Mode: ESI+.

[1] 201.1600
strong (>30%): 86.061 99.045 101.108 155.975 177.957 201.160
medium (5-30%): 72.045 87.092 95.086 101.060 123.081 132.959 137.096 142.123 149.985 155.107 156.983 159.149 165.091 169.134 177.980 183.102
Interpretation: Likely formula C10H20N2O2 ([M+H]+, ion C10H21N2O2+). Retention time: 3.2 min.
Fragment ions: 201.160: C10H21N2O2+ precursor; 169.134: C9H17N2O+ loss of CH4O; 159.149: C8H19N2O+ loss of C2H2O; 155.107: C9H15O2+ loss of CH6N2; 142.123: C8H16NO+ loss of C2H5NO; 137.096: C9H13O+ loss of CH8N2O; 123.081: C8H11O+ loss of C2H10N2O; 101.108: C5H13N2+; 101.060: C5H9O2+; 99.045: C5H7O2+; 95.086: C7H11+; 87.092: C4H11N2+; 86.061: C4H8NO+; 72.045: C3H6NO+

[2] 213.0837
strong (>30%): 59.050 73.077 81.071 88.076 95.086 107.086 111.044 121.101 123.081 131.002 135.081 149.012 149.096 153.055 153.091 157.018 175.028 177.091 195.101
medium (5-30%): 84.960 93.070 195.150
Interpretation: Low-mass fragments fit 149.096 C10H13O+, 135.081 C9H11O+, 88.076 C4H10NO+, 73.077 C3H9N2+. Retention time: 3.0 min.

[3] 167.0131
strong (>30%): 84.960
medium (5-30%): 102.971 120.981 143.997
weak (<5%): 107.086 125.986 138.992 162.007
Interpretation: Reads as inorganic or metal-containing ion. Retention time: 2.8 min.

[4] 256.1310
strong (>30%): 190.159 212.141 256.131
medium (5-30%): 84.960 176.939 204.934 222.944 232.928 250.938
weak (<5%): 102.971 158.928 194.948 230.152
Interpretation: Tentative composition C14H19NNaO2+. This ion alone may not settle the call. Retention time: 3.2 min.
Fragment ions: 256.131: C14H19NNaO2+ precursor; 212.141: C13H19NNa+ loss of CO2

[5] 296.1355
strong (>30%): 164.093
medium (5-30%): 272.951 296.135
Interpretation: Tentatively N6,N6-Dimethyladenosine, CN(C)c1ncnc2c1ncn2C1OC(CO)C(O)C1O or a related isomer (C12H17N5O4, [M+H]+). Likely class: Purine nucleosides. Retention time: 2.6 min.
Possible structures for C12H17N5O4 [M+H]+ (probability): N6,N6-Dimethyladenosine, CN(C)c1ncnc2c1ncn2C1OC(CO)C(O)C1O 0.48; n6-ethyladenosine, CCNc1ncnc2c1ncn2C1OC(CO)C(O)C1O 0.07; CNc1nc(C)nc2c1ncn2C1OC(CO)C(O)C1O 0.04; not listed 0.41
Fragment ions: 296.135: C12H18N5O4+ precursor; 164.093: C7H10N5+

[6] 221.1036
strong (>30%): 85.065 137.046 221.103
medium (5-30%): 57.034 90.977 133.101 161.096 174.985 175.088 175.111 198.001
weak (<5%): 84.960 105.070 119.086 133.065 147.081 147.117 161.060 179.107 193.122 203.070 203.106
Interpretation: Likely formula C10H12N4O2 ([M+H]+, ion C10H13N4O2+). Retention time: 2.9 min.
Possible structures for C10H12N4O2 [M+H]+ (probability): CCC(=O)CCn1cnc2c(=O)[nH]cnc21 (in silico) 0.14; not listed 0.86
Fragment ions: 221.103: C10H13N4O2+ precursor; 137.046: C5H5N4O+ loss of C5H8O; 105.070: C8H9+; 85.065: C5H9O+; 57.034: C3H5O+

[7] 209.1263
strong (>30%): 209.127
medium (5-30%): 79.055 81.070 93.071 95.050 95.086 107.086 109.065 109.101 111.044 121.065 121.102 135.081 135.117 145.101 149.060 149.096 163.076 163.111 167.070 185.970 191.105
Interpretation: Likely formula C9H18N2O2 ([M+Na]+, ion C9H18N2NaO2+). This ion alone may not settle the call. Retention time: 3.0 min.
Fragment ions: 209.127: C9H18N2NaO2+ precursor; 135.081: C9H11O+ loss of H7N2NaO; 121.102: C9H13+ loss of H5N2NaO2; 121.065: C8H9O+ loss of CH9N2NaO; 111.044: C6H7O2+ loss of C3H11N2Na; 109.101: C8H13+; 109.065: C7H9O+; 107.086: C8H11+; 95.086: C7H11+; 95.050: C6H7O+; 93.071: C7H9+; 81.070: C6H9+; 79.055: C6H7+

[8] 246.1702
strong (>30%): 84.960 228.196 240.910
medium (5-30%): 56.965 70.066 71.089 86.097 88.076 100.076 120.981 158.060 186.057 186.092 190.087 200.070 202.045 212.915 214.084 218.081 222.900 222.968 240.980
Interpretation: The ion is C12H24NO4+. This scan alone may not settle the call. Retention time: 3.1 min.

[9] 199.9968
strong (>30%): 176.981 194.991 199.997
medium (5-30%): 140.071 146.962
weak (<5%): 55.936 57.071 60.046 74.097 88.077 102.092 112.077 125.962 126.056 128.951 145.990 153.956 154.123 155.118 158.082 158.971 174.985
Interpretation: Reads as inorganic or metal-containing ion. Retention time: 2.7 min.

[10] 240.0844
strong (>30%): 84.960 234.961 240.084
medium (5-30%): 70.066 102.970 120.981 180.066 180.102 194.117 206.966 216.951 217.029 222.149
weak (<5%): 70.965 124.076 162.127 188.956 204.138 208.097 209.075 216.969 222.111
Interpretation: Tentative composition C9H15NNaO5+. This ion alone may not settle the call. Some main peaks are unassigned, so the spectrum may be mixed. Retention time: 3.2 min.

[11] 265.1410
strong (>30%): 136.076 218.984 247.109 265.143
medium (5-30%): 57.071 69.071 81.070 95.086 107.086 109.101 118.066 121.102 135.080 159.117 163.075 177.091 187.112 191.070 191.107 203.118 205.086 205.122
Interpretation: Low-mass fragments fit 121.102 C9H13+, 118.066 C8H8N+, 109.101 C8H13+, 107.086 C8H11+, 81.070 C6H9+, 69.071 C5H9+. Retention time: 2.8 min.

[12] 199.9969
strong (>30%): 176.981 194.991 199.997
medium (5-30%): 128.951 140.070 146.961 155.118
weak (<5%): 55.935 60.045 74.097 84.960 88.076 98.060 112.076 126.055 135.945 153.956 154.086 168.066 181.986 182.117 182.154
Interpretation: Reads as iron adduct ion (FeC2H9N4O2Na+). Retention time: 3.1 min.

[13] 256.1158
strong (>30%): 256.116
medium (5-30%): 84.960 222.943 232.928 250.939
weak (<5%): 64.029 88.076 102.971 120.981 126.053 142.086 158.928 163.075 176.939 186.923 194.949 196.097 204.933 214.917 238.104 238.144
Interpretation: The ion is C10H19NNaO5+. This ion alone may not settle the call. Retention time: 3.2 min.

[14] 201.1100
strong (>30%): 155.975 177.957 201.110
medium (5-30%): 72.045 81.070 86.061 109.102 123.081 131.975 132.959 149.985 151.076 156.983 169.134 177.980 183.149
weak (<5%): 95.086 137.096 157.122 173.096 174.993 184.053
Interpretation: The ion is C8H18NaO4+. This ion alone may not settle the call. Retention time: 3.0 min.

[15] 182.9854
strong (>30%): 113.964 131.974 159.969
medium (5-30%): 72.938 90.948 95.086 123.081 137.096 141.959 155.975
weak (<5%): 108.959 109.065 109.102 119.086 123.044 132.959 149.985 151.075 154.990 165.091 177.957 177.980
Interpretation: Reads as iron adduct ion (FeC5H7N2O2+). This scan alone may not settle the call. Retention time: 2.8 min.

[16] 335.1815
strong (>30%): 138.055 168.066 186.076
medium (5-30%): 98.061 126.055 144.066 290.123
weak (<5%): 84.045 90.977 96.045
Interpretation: Tentative composition C14H27N2O7+. Likely class: Organooxygen compounds. Retention time: 2.7 min.
Fragment ions: 290.123: C12H20NO7+ loss of C2H7N; 186.076: C8H12NO4+; 168.066: C8H10NO3+; 144.066: C6H10NO3+; 138.055: C7H8NO2+; 126.055: C6H8NO2+; 98.061: C5H8NO+

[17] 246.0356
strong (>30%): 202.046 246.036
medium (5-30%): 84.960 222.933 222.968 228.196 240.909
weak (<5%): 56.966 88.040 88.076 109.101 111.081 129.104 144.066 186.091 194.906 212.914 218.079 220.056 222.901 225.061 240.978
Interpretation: Mass differences fit CO2 to 202.046. Retention time: 3.1 min.

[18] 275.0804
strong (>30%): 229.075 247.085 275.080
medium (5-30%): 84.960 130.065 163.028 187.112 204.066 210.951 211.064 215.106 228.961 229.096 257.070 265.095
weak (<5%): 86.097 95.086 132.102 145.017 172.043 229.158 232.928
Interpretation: Reads as metal adduct ion. Retention time: 2.8 min.

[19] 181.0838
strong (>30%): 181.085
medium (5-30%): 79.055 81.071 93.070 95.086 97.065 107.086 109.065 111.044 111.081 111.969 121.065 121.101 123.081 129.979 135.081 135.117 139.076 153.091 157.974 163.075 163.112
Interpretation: Tentative composition C8H14NaO3+. Retention time: 2.8 min.
Fragment ions: 181.085: C8H14NaO3+ precursor; 139.076: C8H11O2+ loss of H3NaO; 123.081: C8H11O+ loss of H3NaO2; 121.065: C8H9O+ loss of H5NaO2; 111.081: C7H11O+ loss of CH3NaO2; 111.044: C6H7O2+ loss of C2H7NaO; 109.065: C7H9O+ loss of CH5NaO2; 107.086: C8H11+ loss of H3NaO3; 97.065: C6H9O+ loss of C2H5NaO2; 95.086: C7H11+ loss of CH3NaO3; 93.070: C7H9+ loss of CH5NaO3; 81.071: C6H9+; 79.055: C6H7+

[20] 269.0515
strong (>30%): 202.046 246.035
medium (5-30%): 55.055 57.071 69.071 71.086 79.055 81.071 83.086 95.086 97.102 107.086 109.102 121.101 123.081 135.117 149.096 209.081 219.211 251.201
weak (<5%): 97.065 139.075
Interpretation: Unassigned. Retention time: 3.1 min.

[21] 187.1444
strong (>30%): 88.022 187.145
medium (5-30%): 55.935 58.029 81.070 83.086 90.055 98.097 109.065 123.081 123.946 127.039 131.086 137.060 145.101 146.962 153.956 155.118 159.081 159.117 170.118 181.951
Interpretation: Tentative composition C9H19N2O2+. This scan alone may not settle the call. Retention time: 3.0 min.

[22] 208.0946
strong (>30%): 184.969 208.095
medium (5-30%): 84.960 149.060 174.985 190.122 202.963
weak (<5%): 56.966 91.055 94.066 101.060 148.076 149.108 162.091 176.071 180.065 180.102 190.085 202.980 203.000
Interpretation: Tentative composition C9H15NNaO3+. This ion alone may not settle the call. Retention time: 2.7 min.

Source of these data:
Source given for the study: environmental samples
Material: algae extract
Extract: PPL solid-phase extraction
Method: laboratory 7
Title: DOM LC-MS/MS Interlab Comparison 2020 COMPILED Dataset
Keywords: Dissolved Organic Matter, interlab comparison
